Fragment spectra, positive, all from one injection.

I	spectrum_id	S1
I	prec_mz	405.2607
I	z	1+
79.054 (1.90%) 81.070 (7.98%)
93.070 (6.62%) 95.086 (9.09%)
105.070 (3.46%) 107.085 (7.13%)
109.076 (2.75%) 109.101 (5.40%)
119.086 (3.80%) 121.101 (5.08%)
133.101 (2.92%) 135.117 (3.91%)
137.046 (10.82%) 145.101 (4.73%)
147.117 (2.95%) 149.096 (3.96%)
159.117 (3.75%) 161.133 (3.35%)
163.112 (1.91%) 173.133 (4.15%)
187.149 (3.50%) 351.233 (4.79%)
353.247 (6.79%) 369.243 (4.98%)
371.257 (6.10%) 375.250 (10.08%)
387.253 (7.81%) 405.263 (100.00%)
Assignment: Ion C24H37O5+, likely [M+H]+ of C24H36O5; structure open. Likely class: Steroids and steroid derivatives. A better scan would help confirm this. Retention 4.1 min.
Chance of each structure for C24H36O5 [M+H]+: 0.04 6,7-diketolithocholic acid, CC(CCC(=O)O)C1CCC2C3C(=O)C(=O)C4CC(O)CCC4(C)C3CCC12C; 0.03 CC(CCC(=O)O)C1CCC2C3CCC4CC(O)C(=O)C(=O)C4(C)C3CCC12C; 0.03 2beta,3beta-Dihydroxy-6-oxo-5alpha-chol-7-en-24-oic acid, CC(CCC(=O)O)C1CCC2C3=CC(=O)C4CC(O)C(O)CC4(C)C3CCC21C; 0.90 other
Fragment ions: 405.263 = C24H37O5+ (precursor); 387.253 = C24H35O4+; 369.243 = C24H33O3+; 351.233 = C24H31O2+; 187.149 = C14H19+; 173.133 = C13H17+; 163.112 = C11H15O+; 161.133 = C12H17+; 159.117 = C12H15+; 149.096 = C10H13O+; 147.117 = C11H15+; 145.101 = C11H13+; 135.117 = C10H15+; 119.086 = C9H11+; 109.101 = C8H13+; 107.085 = C8H11+; 105.070 = C8H9+; 95.086 = C7H11+; 93.070 = C7H9+; 81.070 = C6H9+; 79.054 = C6H7+

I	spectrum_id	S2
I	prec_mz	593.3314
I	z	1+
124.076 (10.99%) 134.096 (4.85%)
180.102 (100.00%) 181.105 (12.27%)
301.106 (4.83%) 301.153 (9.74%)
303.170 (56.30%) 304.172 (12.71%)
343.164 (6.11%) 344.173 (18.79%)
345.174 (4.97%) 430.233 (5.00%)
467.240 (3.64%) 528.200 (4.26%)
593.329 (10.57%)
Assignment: Tentatively Urobilinogen, CCC1=C(C)C(Cc2[nH]c(Cc3[nH]c(CC4NC(=O)C(C)=C4CC)c(C)c3CCC(=O)O)c(CCC(=O)O)c2C)NC1=O (C33H44N4O6, [M+H]+). Likely class: Tetrapyrroles and derivatives. Retention 4.1 min.
Chance of each structure for C33H44N4O6 [M+H]+: 0.62 Urobilinogen, CCC1=C(C)C(Cc2[nH]c(Cc3[nH]c(CC4NC(=O)C(C)=C4CC)c(C)c3CCC(=O)O)c(CCC(=O)O)c2C)NC1=O; 0.06 CCC1=C(C)C(Cc2[nH]c(Cc3[nH]c(CC4NC(=O)C(CC)=C4C)c(C)c3CCC(=O)O)c(CCC(=O)O)c2C)NC1=O; 0.32 other
Fragment ions: 593.329 = C33H45N4O6+ (precursor); 430.233 = C23H32N3O5+; 344.173 = C19H24N2O4+•; 343.164 = C19H23N2O4+; 303.170 = C17H23N2O3+; 301.153 = C17H21N2O3+; 180.102 = C10H14NO2+; 134.096 = C9H12N+; 124.076 = C7H10NO+

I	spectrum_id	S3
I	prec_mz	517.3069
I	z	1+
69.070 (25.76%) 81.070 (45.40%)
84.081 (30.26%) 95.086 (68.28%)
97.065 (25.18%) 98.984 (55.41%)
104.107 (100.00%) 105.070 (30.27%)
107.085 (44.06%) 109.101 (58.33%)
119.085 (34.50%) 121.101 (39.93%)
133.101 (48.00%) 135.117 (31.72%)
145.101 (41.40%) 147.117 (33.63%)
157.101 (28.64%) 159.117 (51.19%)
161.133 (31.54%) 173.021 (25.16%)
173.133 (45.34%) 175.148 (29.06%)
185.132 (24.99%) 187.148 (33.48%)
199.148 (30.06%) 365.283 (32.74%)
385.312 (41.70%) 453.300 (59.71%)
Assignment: Fragments with one fitting formula: 173.133 C13H17+, 161.133 C12H17+, 159.117 C12H15+, 157.101 C12H13+, 147.117 C11H15+, 145.101 C11H13+, 135.117 C10H15+, 119.085 C9H11+, 109.101 C8H13+, 107.085 C8H11+, 105.070 C8H9+, 104.107 C5H14NO+, 95.086 C7H11+, 84.081 C5H10N+, 81.070 C6H9+, 69.070 C5H9+. Retention 4.2 min.

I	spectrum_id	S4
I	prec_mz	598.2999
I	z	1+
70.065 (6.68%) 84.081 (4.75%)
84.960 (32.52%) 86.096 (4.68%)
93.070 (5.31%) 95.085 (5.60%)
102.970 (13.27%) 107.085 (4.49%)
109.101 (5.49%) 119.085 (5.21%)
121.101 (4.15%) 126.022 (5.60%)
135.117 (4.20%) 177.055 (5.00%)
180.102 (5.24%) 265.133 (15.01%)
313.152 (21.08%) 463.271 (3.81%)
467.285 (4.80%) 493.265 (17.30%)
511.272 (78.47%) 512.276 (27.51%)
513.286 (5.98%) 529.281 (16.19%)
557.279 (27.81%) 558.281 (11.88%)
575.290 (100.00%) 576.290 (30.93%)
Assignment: Fragments with one fitting formula: 119.085 C9H11+, 109.101 C8H13+, 95.085 C7H11+, 93.070 C7H9+, 70.065 C4H8N+. Retention 4.2 min.

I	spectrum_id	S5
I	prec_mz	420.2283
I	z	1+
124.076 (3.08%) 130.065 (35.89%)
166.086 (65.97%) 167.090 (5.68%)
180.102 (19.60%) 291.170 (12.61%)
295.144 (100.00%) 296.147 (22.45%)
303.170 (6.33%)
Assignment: Tentative composition C25H30N3O3+. Retention 4.2 min.
Fragment ions: 303.170 = C17H23N2O3+; 295.144 = C18H19N2O2+; 291.170 = C16H23N2O3+; 180.102 = C10H14NO2+; 166.086 = C9H12NO2+; 130.065 = C9H8N+

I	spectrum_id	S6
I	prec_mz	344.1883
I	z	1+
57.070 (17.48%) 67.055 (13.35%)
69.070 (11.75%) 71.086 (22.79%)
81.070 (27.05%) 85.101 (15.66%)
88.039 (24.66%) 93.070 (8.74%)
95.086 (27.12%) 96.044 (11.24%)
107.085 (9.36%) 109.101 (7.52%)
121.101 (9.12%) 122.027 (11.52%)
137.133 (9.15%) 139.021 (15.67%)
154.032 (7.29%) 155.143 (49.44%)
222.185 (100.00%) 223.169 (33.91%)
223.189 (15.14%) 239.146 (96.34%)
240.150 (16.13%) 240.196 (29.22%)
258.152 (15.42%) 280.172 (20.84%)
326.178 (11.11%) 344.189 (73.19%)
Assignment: Ion C17H30NO4S+, likely [M+H]+ of C17H29NO4S; structure open. Likely class: Carboxylic acids and derivatives. Retention 4.2 min.
Fragment ions: 344.189 = C17H30NO4S+ (precursor); 326.178 = C17H28NO3S+; 280.172 = C16H26NOS+; 258.152 = C13H24NO2S+; 240.196 = C14H26NO2+; 239.146 = C14H23OS+; 223.169 = C14H23O2+; 222.185 = C14H24NO+; 155.143 = C10H19O+; 154.032 = C7H8NOS+; 139.021 = C7H7OS+; 137.133 = C10H17+; 122.027 = C3H8NO2S+; 109.101 = C8H13+; 107.085 = C8H11+; 96.044 = C5H6NO+; 95.086 = C7H11+; 93.070 = C7H9+; 88.039 = C3H6NO2+; 85.101 = C6H13+; 81.070 = C6H9+; 71.086 = C5H11+; 69.070 = C5H9+; 67.055 = C5H7+; 57.070 = C4H9+

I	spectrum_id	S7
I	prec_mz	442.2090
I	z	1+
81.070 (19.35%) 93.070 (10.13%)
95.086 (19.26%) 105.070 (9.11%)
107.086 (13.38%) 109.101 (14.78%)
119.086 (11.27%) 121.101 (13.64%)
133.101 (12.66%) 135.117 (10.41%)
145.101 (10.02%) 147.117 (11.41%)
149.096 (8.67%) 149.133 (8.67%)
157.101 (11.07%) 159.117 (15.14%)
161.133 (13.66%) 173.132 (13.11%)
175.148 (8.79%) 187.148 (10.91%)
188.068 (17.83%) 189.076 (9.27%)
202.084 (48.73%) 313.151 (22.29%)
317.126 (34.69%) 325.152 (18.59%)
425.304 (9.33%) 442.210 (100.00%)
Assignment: Tentative composition C25H29N3NaO3+. Retention 4.2 min.
Fragment ions: 442.210 = C25H29N3NaO3+ (precursor); 325.152 = C17H22N2NaO3+; 317.126 = C18H18N2NaO2+; 313.151 = C16H22N2NaO3+; 202.084 = C10H13NNaO2+; 189.076 = C9H12NNaO2+•; 188.068 = C9H11NNaO2+; 187.148 = C14H19+; 175.148 = C13H19+; 173.132 = C13H17+; 161.133 = C12H17+; 159.117 = C12H15+; 157.101 = C12H13+; 149.133 = C11H17+; 149.096 = C10H13O+; 147.117 = C11H15+; 145.101 = C11H13+; 135.117 = C10H15+; 119.086 = C9H11+; 109.101 = C8H13+; 107.086 = C8H11+; 105.070 = C8H9+; 95.086 = C7H11+; 93.070 = C7H9+; 81.070 = C6H9+

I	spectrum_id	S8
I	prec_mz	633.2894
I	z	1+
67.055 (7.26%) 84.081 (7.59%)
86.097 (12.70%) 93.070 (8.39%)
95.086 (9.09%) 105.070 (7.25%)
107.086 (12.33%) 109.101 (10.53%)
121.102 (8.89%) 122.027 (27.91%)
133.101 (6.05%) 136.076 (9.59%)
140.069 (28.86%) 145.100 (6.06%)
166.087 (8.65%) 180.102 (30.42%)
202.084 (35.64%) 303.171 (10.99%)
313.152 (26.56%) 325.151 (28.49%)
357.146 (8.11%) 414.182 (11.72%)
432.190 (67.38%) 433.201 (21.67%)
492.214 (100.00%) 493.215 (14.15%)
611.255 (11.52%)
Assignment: Fragments with one fitting formula: 109.101 C8H13+, 107.086 C8H11+, 105.070 C8H9+, 95.086 C7H11+, 93.070 C7H9+, 86.097 C5H12N+, 84.081 C5H10N+, 67.055 C5H7+. Retention 4.1 min.

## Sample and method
Organism or sample type: Mus musculus
Mass spectrometer: Q Exactive
Preparation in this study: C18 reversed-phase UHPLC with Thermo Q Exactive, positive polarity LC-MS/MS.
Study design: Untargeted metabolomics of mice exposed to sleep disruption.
Strain: C57BL/6N
Treatment: sleep disruption (group not specified)
Method: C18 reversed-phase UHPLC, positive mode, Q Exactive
Dataset: ONR MouseStudy
